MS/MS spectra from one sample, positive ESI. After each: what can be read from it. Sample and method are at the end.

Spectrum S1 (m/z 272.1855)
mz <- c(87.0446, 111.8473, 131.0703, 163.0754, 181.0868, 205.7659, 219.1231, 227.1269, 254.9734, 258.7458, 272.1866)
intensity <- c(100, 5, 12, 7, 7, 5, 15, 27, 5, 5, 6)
Small ions: 131.0703 C6H11O3+, 87.0446 C4H7O2+. Candidate ion formulas, none certain: C14H26NO4+ (37% of fragment height). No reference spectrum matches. It comes off at 1.9 min.

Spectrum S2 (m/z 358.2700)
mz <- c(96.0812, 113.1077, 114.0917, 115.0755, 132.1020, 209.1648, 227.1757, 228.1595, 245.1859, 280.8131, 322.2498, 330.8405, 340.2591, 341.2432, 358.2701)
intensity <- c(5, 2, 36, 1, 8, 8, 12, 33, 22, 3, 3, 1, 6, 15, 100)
[M+H]+ of C18H35N3O4, probably 6-[6-(6-aminohexanoylamino)hexanoylamino]hexanoic acid, NCCCCCC(=O)NCCCCCC(=O)NCCCCCC(=O)O. Estimated probability 0.71. It comes off at 2.1 min.
Annotated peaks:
96.0812 C6H10N+
113.1077 C6H13N2+
114.0917 C6H12NO+ (piece *C(=O)CCCCCN)
132.1020 C6H14NO2+ (piece *NCCCCCC(=O)O)
209.1648 C12H21N2O+
227.1757 C12H23N2O2+ (piece *C(=O)CCCCCNC(=O)CCCCCN)
228.1595 C12H22NO3+ (piece *CCCCCC(=O)NCCCCCC(=O)O)
245.1859 C12H25N2O3+ (piece *NCCCCCC(=O)NCCCCCC(=O)O)
322.2498 C18H32N3O2+ (loss of 2 H2O)
358.2701 precursor
Structure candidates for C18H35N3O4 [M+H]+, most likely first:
6-[6-(6-aminohexanoylamino)hexanoylamino]hexanoic acid, NCCCCCC(=O)NCCCCCC(=O)NCCCCCC(=O)O (71%)
not listed (29%)

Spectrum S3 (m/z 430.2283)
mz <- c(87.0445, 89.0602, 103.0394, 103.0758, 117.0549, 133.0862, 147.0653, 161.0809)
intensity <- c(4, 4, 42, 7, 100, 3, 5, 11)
[M+NH4]+ of C17H32O11, probably COC(=O)COCCOCCOCCOCCOCCOCCOCC(=O)O. Likely class: Carboxylic acids and derivatives. Estimated probability 0.74. It comes off at 2.0 min.
Annotated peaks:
89.0602 C4H9O2+
103.0394 C4H7O3+
103.0758 C5H11O2+
117.0549 C5H9O3+ (piece *CCOCC(=O)OC)
147.0653 C6H11O4+
161.0809 C7H13O4+ (piece *CCOCCOCC(=O)OC)
Structure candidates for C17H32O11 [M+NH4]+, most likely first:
COC(=O)COCCOCCOCCOCCOCCOCCOCC(=O)O (74%)
not listed (26%)

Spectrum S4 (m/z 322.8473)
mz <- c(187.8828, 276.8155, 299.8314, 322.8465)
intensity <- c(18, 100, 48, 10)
Likely inorganic or metal-containing ion. Estimated probability 0.80. It comes off at 1.6 min.

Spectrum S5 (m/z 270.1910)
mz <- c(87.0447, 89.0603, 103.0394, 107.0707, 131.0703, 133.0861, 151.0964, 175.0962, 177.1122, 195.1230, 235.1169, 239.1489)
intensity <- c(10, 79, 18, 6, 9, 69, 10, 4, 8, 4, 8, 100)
[M+NH4]+ of C11H24O6; best candidate, uncertain: 2,5,8,11,14-Pentaoxahexadecan-16-ol, COCCOCCOCCOCCOCCO. A better scan would help confirm this. Estimated probability 0.53. It comes off at 2.3 min.
Annotated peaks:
87.0447 C4H7O2+
89.0603 C4H9O2+
103.0394 C4H7O3+
107.0707 C4H11O3+
131.0703 C6H11O3+
133.0861 C6H13O3+
151.0964 C6H15O4+
177.1122 C8H17O4+ (loss of C3H11NO2)
195.1230 C8H19O5+ (loss of C3H9NO)
239.1489 C10H23O6+ (loss of CH5N)
Structure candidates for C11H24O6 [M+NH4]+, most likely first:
2,5,8,11,14-Pentaoxahexadecan-16-ol, COCCOCCOCCOCCOCCO (53%)
not listed (47%)

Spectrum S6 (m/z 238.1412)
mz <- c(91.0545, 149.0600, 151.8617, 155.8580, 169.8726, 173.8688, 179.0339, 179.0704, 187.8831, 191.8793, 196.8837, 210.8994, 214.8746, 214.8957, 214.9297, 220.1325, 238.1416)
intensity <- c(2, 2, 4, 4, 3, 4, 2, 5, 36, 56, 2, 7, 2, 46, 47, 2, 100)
Composition C11H21NNaO3+; not identified further. Another ion of the same compound would help confirm this. Some main peaks are unassigned, so the spectrum may be mixed. It comes off at 1.6 min.

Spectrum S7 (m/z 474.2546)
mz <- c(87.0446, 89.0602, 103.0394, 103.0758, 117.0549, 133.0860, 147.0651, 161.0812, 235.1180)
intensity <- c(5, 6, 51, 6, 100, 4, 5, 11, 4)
[M+NH4]+ of C19H36O12, probably COC(=O)COCCOCCOCCOCCOCCOCCOCCOCC(=O)O. Likely class: Carboxylic acids and derivatives. Estimated probability 0.72. It comes off at 2.3 min.
Annotated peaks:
87.0446 C4H7O2+
89.0602 C4H9O2+
103.0394 C4H7O3+
103.0758 C5H11O2+
117.0549 C5H9O3+ (piece *CCOCC(=O)OC)
147.0651 C6H11O4+
161.0812 C7H13O4+ (piece *CCOCCOCC(=O)OC)
Structure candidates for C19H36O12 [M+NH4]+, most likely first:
COC(=O)COCCOCCOCCOCCOCCOCCOCCOCC(=O)O (72%)
not listed (28%)

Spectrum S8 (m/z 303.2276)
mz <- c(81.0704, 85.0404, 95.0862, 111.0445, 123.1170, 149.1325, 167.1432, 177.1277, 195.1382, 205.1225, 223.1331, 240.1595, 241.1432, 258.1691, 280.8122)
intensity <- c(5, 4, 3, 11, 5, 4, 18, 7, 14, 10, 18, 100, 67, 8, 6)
Small ions: 167.1432 C11H19O+, 81.0704 C6H9+. No formula scored well. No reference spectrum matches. It comes off at 2.1 min.

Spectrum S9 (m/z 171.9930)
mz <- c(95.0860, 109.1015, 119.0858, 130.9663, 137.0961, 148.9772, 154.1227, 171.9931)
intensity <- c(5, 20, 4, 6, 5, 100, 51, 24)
No formula scored well. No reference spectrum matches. It comes off at 2.2 min.

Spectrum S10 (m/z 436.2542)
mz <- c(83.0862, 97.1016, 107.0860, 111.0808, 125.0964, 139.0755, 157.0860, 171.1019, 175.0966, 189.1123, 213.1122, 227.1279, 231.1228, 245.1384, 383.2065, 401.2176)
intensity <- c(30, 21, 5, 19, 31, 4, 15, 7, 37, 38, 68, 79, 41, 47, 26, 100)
Ion formula probably C20H38NO9+. It comes off at 2.0 min.
Annotated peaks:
83.0862 C6H11+
97.1016 C7H13+
107.0860 C8H11+
111.0808 C7H11O+
125.0964 C8H13O+
139.0755 C8H11O2+
157.0860 C8H13O3+
171.1019 C9H15O3+
175.0966 C8H15O4+
189.1123 C9H17O4+
213.1122 C11H17O4+
227.1279 C12H19O4+
231.1228 C11H19O5+
245.1384 C12H21O5+
383.2065 C20H31O7+ (loss of 2 H2O + NH3)
401.2176 C20H33O8+ (loss of H2O + NH3)

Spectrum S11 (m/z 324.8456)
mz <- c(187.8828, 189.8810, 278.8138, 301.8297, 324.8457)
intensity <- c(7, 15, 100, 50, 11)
Likely inorganic or metal-containing ion. Estimated probability 0.80. It comes off at 2.3 min.

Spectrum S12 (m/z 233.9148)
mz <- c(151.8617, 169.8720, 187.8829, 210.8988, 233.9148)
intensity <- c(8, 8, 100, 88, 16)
Likely inorganic or metal-containing ion. Estimated probability 0.80. It comes off at 1.8 min.

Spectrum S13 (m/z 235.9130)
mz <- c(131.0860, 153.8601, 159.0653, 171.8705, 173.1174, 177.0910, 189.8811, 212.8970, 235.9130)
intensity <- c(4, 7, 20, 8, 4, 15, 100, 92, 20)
Likely inorganic or metal-containing ion. Estimated probability 0.80. It comes off at 2.2 min.

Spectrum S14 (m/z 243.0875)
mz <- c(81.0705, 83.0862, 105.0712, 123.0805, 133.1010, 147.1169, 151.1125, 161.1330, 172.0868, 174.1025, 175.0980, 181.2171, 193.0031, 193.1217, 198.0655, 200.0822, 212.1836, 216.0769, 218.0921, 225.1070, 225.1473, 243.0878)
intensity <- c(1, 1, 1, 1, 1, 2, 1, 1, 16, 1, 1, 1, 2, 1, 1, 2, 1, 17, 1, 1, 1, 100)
[M+H]+ of C12H10N4O2; a weak lead is lumichrome, Cc1cc2nc3[nH]c(=O)[nH]c(=O)c3nc2cc1C or something close to it. This spectrum alone may not be enough to confirm it. Estimated probability 0.60. It comes off at 2.4 min.
Annotated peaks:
172.0868 C10H10N3+ (loss of C2HNO2)
200.0822 C11H10N3O+ (loss of HNCO)
216.0769 C11H10N3O2+ (loss of HCN)
243.0878 precursor
Structure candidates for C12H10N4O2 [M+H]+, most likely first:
lumichrome, Cc1cc2nc3[nH]c(=O)[nH]c(=O)c3nc2cc1C (42%)
8,9-dimethyl-1H-pyrimido[5,4-c]cinnoline-2,4-dione, Cc1cc2nnc3c(=O)[nH]c(=O)[nH]c3c2cc1C (4%)
Cc1cc2nc3[nH]c(=O)c(=O)[nH]c3nc2cc1C (4%)
not listed (50%)

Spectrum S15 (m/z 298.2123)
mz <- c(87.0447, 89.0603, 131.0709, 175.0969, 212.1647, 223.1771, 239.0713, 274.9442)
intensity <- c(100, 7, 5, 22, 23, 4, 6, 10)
Candidate ion formulas, none certain: C15H28N3O3+ (61% of fragment height). If right, neutral C15H27N3O3, [M+H]+. Under C15H28N3O3+: peaks explained: 212.1647 C12H22NO2+, 131.0709 C6H11O3+, 87.0447 C4H7O2+. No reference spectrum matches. It comes off at 2.4 min.

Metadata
MS platform: Q Exactive
Run type: blank
Method: basic mobile phase
Data set: 2D-DOM I
